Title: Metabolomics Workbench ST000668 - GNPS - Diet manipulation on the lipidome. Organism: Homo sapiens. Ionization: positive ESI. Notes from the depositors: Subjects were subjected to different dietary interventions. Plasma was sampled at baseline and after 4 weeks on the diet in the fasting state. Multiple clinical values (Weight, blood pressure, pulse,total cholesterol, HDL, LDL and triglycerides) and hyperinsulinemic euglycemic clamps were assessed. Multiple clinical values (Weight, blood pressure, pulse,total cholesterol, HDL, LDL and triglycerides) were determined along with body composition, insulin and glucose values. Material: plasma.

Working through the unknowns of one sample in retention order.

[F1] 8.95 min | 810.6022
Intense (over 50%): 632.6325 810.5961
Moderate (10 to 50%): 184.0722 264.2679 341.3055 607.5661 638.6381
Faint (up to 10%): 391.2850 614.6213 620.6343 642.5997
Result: Ion formula probably C46H85NO8P+.
Assigned peaks: m/z 810.5961 C46H85NO8P+ (precursor) | m/z 642.5997 C39H80NO5+ | m/z 632.6325 C42H82NO2+ | m/z 620.6343 C41H82NO2+ | m/z 614.6213 C42H80NO+ | m/z 607.5661 C39H75O4+ | m/z 391.2850 C24H39O4+ | m/z 341.3055 C21H41O3+ | m/z 264.2679 C18H34N+ | m/z 184.0722 C5H15NO4P+

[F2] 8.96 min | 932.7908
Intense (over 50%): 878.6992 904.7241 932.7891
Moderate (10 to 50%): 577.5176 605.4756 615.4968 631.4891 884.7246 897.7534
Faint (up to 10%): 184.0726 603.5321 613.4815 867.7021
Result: The ion is C57H106NO8+. This scan alone may not settle the call. Much of the strong signal is not assigned to this ion.

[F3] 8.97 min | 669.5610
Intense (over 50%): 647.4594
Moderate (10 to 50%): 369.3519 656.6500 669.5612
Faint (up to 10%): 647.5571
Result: Ion formula probably C47H73O2+. This scan alone may not settle the call. Much of the strong signal is not assigned to this ion.

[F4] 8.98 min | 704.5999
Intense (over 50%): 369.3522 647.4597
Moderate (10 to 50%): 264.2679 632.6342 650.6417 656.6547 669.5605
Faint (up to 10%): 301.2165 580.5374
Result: Probably CE 20:5;O, C47H74O3, as [M+NH4]+. This scan alone may not settle the call.
Assigned peaks: m/z 669.5605 C47H73O2+ | m/z 369.3522 C27H45+ | m/z 301.2165 C20H29O2+ | m/z 264.2679 C18H34N+

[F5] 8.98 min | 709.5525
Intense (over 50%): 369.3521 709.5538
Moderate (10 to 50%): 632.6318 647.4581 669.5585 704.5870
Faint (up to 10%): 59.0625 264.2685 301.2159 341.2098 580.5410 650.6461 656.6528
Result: Ion formula probably C47H74NaO3+. Another ion of the same compound would help confirm this.

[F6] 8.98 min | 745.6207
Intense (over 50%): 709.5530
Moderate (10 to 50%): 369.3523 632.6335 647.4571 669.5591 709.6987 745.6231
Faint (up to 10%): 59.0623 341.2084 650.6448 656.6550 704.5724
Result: Ion formula probably C42H86N2O6P+. This scan alone may not settle the call. Much of the strong signal is not assigned to this ion.

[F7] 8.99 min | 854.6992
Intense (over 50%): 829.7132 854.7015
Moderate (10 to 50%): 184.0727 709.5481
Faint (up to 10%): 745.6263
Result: Ion formula probably C50H97NO7P+.

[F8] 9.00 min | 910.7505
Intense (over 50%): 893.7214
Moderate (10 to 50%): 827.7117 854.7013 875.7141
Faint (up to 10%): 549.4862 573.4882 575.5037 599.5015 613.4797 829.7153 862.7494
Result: Ion formula probably C57H100NO7+.
Assigned peaks: m/z 893.7214 C57H97O7+ | m/z 875.7141 C57H95O6+ | m/z 827.7117 C53H95O6+ | m/z 613.4797 C39H65O5+ | m/z 599.5015 C39H67O4+ | m/z 575.5037 C37H67O4+ | m/z 573.4882 C37H65O4+ | m/z 549.4862 C35H65O4+

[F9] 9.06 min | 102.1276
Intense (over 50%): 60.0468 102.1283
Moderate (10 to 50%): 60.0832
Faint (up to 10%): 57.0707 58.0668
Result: Ion formula probably C6H16N+.

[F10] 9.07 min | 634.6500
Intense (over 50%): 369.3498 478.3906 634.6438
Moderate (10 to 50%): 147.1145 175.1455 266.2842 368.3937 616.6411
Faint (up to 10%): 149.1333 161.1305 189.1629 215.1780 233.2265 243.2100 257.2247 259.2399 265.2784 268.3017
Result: Ion formula probably C42H84NO2+. Another ion of the same compound would help confirm this. Much of the strong signal is not assigned to this ion.

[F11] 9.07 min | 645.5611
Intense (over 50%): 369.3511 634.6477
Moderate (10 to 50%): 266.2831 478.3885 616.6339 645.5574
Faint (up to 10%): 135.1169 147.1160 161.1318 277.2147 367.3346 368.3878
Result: Tentatively the lipid CE 18:4 (C45H72O2, [M+H]+).

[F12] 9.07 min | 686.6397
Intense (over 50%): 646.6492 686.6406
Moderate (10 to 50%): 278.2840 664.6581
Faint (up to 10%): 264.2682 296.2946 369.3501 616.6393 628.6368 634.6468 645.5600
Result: Probably Cer 43:1;O2, C43H85NO3, as [M+Na]+. Another ion of the same compound would help confirm this.
Assigned peaks: m/z 686.6406 C43H85NNaO3+ (precursor) | m/z 634.6468 C42H84NO2+ | m/z 296.2946 C19H38NO+ | m/z 278.2840 C19H36N+ | m/z 264.2682 C18H34N+

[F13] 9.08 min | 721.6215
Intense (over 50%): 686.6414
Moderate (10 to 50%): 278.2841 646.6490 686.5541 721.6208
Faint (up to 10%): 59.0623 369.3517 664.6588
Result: Ion formula probably C47H81N2O3+. Another ion of the same compound would help confirm this. Much of the strong signal is not assigned to this ion.

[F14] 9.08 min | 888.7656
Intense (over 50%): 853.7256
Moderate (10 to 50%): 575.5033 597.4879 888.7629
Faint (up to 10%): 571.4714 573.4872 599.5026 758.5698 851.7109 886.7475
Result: C55H102NO7+; most likely C55H98O7 as [M+NH4]+. No structure assigned.
Assigned peaks: m/z 888.7629 C55H102NO7+ (precursor) | m/z 853.7256 C55H97O6+ | m/z 599.5026 C39H67O4+ | m/z 575.5033 C37H67O4+ | m/z 573.4872 C37H65O4+ | m/z 571.4714 C37H63O4+

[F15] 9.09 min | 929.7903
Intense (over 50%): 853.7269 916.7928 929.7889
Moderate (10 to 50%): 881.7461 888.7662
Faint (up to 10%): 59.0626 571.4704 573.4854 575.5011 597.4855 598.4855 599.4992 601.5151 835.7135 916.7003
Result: The ion is C57H105N2O7+. Another ion of the same compound would help confirm this.
Assigned peaks: m/z 929.7889 C57H105N2O7+ (precursor) | m/z 888.7662 C55H102NO7+ | m/z 853.7269 C55H97O6+ | m/z 598.4855 C38H64NO4+

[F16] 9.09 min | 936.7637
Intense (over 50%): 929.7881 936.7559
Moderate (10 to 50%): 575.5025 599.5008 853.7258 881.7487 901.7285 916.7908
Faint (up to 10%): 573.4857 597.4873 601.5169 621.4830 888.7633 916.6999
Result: Ion formula probably C59H102NO7+. This scan alone may not settle the call.
Assigned peaks: m/z 936.7559 C59H102NO7+ (precursor) | m/z 901.7285 C59H97O6+ | m/z 853.7258 C55H97O6+ | m/z 621.4830 C41H65O4+ | m/z 601.5169 C39H69O4+ | m/z 599.5008 C39H67O4+ | m/z 597.4873 C39H65O4+ | m/z 575.5025 C37H67O4+ | m/z 573.4857 C37H65O4+

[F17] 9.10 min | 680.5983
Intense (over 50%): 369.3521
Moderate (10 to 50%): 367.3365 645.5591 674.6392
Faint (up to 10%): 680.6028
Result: C45H78NO3+; most likely C45H74O3 as [M+NH4]+. No structure assigned.
Assigned peaks: m/z 680.6028 C45H78NO3+ (precursor) | m/z 645.5591 C45H73O2+ | m/z 369.3521 C27H45+ | m/z 367.3365 C27H43+

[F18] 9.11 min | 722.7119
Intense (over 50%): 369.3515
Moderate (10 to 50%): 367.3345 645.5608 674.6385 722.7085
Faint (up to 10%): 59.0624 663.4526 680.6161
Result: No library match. Candidate ion formulas, none certain: C50H92NO+ (50% of fragment height).

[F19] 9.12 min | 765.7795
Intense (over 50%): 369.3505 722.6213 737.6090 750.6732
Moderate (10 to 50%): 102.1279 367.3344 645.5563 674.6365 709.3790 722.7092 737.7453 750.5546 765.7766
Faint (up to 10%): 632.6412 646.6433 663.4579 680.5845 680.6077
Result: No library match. No confident formula. Mass differences fit C2H4 to 737.7453. Small ions: 102.1279 C6H16N+.

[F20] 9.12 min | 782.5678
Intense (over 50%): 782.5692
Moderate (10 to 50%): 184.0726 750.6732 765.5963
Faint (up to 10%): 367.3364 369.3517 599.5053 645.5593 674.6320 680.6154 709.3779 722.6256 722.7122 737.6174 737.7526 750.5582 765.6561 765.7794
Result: Probably PC 36:4, C44H80NO8P, as [M+H]+.

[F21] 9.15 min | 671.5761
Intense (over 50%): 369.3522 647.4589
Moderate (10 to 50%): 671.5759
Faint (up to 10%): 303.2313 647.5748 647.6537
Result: The ion is C47H75O2+.

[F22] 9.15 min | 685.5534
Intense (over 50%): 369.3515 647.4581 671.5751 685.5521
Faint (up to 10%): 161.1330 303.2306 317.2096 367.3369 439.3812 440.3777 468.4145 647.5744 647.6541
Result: Ion formula probably C45H74NaO3+. This scan alone may not settle the call.

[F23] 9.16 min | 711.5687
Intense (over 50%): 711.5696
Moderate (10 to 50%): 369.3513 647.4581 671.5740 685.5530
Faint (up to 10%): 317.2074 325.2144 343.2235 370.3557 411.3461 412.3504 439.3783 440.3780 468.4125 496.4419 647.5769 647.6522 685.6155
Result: Ion formula probably C47H76NaO3+.
Assigned peaks: m/z 711.5696 C47H76NaO3+ (precursor) | m/z 317.2074 C18H30NaO3+

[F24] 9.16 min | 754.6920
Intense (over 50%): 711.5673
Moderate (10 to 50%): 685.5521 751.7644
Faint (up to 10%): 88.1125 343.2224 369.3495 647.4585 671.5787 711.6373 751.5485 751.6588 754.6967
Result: Ion formula probably C46H92NO6+. Much of the strong signal is not assigned to this ion.

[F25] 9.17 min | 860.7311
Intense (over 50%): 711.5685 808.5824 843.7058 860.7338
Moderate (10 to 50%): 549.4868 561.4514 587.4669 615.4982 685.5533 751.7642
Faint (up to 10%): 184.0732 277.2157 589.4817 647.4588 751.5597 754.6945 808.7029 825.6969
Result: The ion is C53H98NO7+. This scan alone may not settle the call. Much of the strong signal is not assigned to this ion.
